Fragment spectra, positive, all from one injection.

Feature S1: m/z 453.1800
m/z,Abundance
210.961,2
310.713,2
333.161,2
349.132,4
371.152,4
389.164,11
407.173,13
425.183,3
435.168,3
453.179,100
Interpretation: Likely formula C20H28N4O6S ([M+H]+, ion C20H29N4O6S+). Likely class: Polypeptides. A better scan would help confirm this. (p = 0.87). Eluted at 5.0 min.
Candidates for C20H28N4O6S [M+H]+, with the chance of each: CSCCC(NC(C)=O)C(=O)NC(CC(N)=O)C(=O)NC(Cc1ccccc1)C(=O)O (in silico), p=0.19 | not listed, p=0.81
Peak assignments: 389.164: C19H25N4O3S+ | 435.168: C20H27N4O5S+ | 453.179: C20H29N4O6S+ precursor

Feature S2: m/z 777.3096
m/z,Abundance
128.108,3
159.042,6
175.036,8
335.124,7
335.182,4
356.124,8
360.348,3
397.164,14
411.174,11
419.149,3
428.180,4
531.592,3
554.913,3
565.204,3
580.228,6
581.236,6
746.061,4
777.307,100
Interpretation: Likely formula C40H50O14 ([M+Na]+, ion C40H50NaO14+). (p = 0.76). Eluted at 5.1 min.
Candidates for C40H50O14 [M+Na]+, with the chance of each: COc1cc(C(O)C(CO)Oc2ccc(CC(CO)C(CO)Cc3ccc(OC(CO)C(O)c4ccc(O)c(OC)c4)c(OC)c3)cc2OC)ccc1O, p=0.45 | COc1cc(C(O)C(CO)Oc2c(OC)cc(C(C)C(C)c3cc(OC)c(OC(CO)C(O)c4ccc(O)c(OC)c4)c(OC)c3)cc2OC)ccc1O (in silico), p=0.03 | not listed, p=0.52
Peak assignments: 159.042: C8H8NaO2+ | 175.036: C8H8NaO3+ | 335.182: C17H28NaO5+ | 428.180: C22H29NaO7+• | 565.204: C29H34NaO10+ | 777.307: C40H50NaO14+ precursor

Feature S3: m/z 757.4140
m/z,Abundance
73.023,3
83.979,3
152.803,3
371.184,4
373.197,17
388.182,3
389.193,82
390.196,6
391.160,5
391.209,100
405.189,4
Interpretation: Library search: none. Formula candidates: C35H66O15P+, score 0.25; C40H62NaO12+, score 0.17. Eluted at 5.1 min.

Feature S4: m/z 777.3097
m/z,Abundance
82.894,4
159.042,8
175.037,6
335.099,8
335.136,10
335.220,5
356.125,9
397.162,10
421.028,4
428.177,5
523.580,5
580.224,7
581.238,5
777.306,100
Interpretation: Likely formula C40H50O14 ([M+Na]+, ion C40H50NaO14+). (p = 0.76). Eluted at 5.1 min.
Candidates for C40H50O14 [M+Na]+, with the chance of each: COc1cc(C(O)C(CO)Oc2ccc(CC(CO)C(CO)Cc3ccc(OC(CO)C(O)c4ccc(O)c(OC)c4)c(OC)c3)cc2OC)ccc1O, p=0.45 | COc1cc(C(O)C(CO)Oc2c(OC)cc(C(C)C(C)c3cc(OC)c(OC(CO)C(O)c4ccc(O)c(OC)c4)c(OC)c3)cc2OC)ccc1O (in silico), p=0.03 | not listed, p=0.52
Peak assignments: 159.042: C8H8NaO2+ | 175.037: C8H8NaO3+ | 397.162: C21H26NaO6+ | 777.306: C40H50NaO14+ precursor

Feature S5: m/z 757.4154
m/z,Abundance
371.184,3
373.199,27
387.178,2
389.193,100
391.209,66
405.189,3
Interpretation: Tentative composition C39H63O14+. The selected precursor is its M+2 isotope peak. Eluted at 5.1 min.

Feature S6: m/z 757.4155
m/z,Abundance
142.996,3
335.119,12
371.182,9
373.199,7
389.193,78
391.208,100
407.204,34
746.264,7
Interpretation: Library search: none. Formula candidates: C40H62NaO12+, score 0.16. Eluted at 5.3 min.

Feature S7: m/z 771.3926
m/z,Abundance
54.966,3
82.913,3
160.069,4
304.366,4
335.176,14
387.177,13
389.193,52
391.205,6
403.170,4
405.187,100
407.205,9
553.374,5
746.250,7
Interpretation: Tentative composition C40H60NaO13+. Another ion of the same compound would help confirm this. (p = 0.63). Eluted at 5.5 min.
Peak assignments: 389.193: C20H30NaO6+ | 405.187: C29H25O2+ | 407.205: C20H32NaO7+

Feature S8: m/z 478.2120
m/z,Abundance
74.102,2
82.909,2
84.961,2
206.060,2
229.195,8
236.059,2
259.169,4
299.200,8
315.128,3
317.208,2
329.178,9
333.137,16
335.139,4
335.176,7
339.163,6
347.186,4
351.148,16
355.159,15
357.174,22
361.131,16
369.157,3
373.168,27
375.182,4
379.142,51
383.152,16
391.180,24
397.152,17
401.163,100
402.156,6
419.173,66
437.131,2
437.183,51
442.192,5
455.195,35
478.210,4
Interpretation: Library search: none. Formula candidates: C21H36NO9S+, score 0.09. Eluted at 5.6 min.

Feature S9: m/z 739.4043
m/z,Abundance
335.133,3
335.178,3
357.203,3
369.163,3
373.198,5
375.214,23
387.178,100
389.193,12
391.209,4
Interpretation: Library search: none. Formula candidates: C35H64O14P+, score 0.20. Eluted at 5.6 min.

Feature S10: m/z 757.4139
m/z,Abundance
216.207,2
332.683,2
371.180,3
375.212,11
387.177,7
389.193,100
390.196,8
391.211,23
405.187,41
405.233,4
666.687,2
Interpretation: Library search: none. Formula candidates: C35H66O15P+, score 0.26. Eluted at 5.6 min.

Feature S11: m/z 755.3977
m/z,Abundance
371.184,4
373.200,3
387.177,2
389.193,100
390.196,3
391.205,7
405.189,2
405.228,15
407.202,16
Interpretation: Tentative composition C40H60NaO12+. Another ion of the same compound would help confirm this. (p = 0.73). Eluted at 5.8 min.
Peak assignments: 389.193: C20H30NaO6+ | 405.228: C23H33O6+

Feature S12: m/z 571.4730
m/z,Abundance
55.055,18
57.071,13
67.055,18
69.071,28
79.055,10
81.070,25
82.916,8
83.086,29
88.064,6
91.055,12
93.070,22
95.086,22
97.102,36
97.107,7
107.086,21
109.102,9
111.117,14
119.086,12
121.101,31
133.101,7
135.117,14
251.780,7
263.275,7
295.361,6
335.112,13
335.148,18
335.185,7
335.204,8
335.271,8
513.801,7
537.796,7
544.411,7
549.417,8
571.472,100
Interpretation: Tentative composition C37H63O4+. Eluted at 6.0 min.
Peak assignments: 55.055: C4H7+ | 57.071: C4H9+ | 67.055: C5H7+ | 69.071: C5H9+ | 79.055: C6H7+ | 81.070: C6H9+ | 83.086: C6H11+ | 91.055: C7H7+ | 93.070: C7H9+ | 95.086: C7H11+ | 97.102: C7H13+ | 107.086: C8H11+ | 109.102: C8H13+ | 111.117: C8H15+ | 119.086: C9H11+ | 121.101: C9H13+ | 133.101: C10H13+ | 135.117: C10H15+ | 263.275: C19H35+ | 571.472: C37H63O4+ precursor

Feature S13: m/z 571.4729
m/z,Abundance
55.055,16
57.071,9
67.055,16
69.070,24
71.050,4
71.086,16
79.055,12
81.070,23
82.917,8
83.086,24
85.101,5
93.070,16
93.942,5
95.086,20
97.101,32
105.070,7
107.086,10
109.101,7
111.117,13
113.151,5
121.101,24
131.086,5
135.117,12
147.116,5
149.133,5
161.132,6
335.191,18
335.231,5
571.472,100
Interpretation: Tentative composition C37H63O4+. Eluted at 6.1 min.
Peak assignments: 55.055: C4H7+ | 57.071: C4H9+ | 67.055: C5H7+ | 69.070: C5H9+ | 71.050: C4H7O+ | 71.086: C5H11+ | 79.055: C6H7+ | 81.070: C6H9+ | 83.086: C6H11+ | 85.101: C6H13+ | 93.070: C7H9+ | 95.086: C7H11+ | 97.101: C7H13+ | 105.070: C8H9+ | 107.086: C8H11+ | 109.101: C8H13+ | 111.117: C8H15+ | 121.101: C9H13+ | 131.086: C10H11+ | 135.117: C10H15+ | 149.133: C11H17+ | 161.132: C12H17+ | 571.472: C37H63O4+ precursor

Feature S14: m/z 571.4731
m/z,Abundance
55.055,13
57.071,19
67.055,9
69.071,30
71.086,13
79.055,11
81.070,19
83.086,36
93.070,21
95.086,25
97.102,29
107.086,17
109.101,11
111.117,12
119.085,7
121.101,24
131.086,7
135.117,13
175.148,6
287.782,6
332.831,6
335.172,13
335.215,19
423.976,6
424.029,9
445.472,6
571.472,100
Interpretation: Tentative composition C37H63O4+. Eluted at 6.1 min.
Peak assignments: 55.055: C4H7+ | 57.071: C4H9+ | 67.055: C5H7+ | 69.071: C5H9+ | 71.086: C5H11+ | 79.055: C6H7+ | 81.070: C6H9+ | 83.086: C6H11+ | 93.070: C7H9+ | 95.086: C7H11+ | 97.102: C7H13+ | 107.086: C8H11+ | 109.101: C8H13+ | 111.117: C8H15+ | 119.085: C9H11+ | 121.101: C9H13+ | 131.086: C10H11+ | 135.117: C10H15+ | 175.148: C13H19+ | 571.472: C37H63O4+ precursor

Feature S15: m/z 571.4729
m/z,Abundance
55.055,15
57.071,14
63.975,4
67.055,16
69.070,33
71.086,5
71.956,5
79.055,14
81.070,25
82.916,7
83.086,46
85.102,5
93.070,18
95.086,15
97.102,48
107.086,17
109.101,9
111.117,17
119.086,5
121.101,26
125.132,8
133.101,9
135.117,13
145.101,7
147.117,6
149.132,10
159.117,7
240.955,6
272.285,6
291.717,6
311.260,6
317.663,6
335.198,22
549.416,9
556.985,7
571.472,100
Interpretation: Tentative composition C37H63O4+. Eluted at 6.1 min.
Peak assignments: 55.055: C4H7+ | 57.071: C4H9+ | 67.055: C5H7+ | 69.070: C5H9+ | 71.086: C5H11+ | 79.055: C6H7+ | 81.070: C6H9+ | 83.086: C6H11+ | 85.102: C6H13+ | 93.070: C7H9+ | 95.086: C7H11+ | 97.102: C7H13+ | 107.086: C8H11+ | 109.101: C8H13+ | 111.117: C8H15+ | 119.086: C9H11+ | 121.101: C9H13+ | 125.132: C9H17+ | 133.101: C10H13+ | 135.117: C10H15+ | 145.101: C11H13+ | 147.117: C11H15+ | 149.132: C11H17+ | 159.117: C12H15+ | 311.260: C19H35O3+ | 571.472: C37H63O4+ precursor

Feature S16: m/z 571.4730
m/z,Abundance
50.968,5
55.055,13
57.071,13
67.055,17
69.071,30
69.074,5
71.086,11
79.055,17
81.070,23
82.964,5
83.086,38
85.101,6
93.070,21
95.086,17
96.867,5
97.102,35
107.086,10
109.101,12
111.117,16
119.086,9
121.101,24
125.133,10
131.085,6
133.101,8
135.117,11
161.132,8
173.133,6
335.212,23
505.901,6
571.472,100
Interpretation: Tentative composition C37H63O4+. Eluted at 6.1 min.
Peak assignments: 55.055: C4H7+ | 57.071: C4H9+ | 67.055: C5H7+ | 69.071: C5H9+ | 71.086: C5H11+ | 79.055: C6H7+ | 81.070: C6H9+ | 83.086: C6H11+ | 85.101: C6H13+ | 93.070: C7H9+ | 95.086: C7H11+ | 97.102: C7H13+ | 107.086: C8H11+ | 109.101: C8H13+ | 111.117: C8H15+ | 119.086: C9H11+ | 121.101: C9H13+ | 125.133: C9H17+ | 131.085: C10H11+ | 133.101: C10H13+ | 135.117: C10H15+ | 161.132: C12H17+ | 173.133: C13H17+ | 571.472: C37H63O4+ precursor

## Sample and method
Organism: Pinus strobus
Instrument: Orbitrap Fusion
Study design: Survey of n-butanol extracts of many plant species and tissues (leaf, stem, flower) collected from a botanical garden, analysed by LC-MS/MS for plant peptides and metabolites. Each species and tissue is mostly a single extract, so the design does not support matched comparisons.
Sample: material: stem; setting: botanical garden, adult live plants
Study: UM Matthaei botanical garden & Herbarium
Keywords: Plant peptides
Accession: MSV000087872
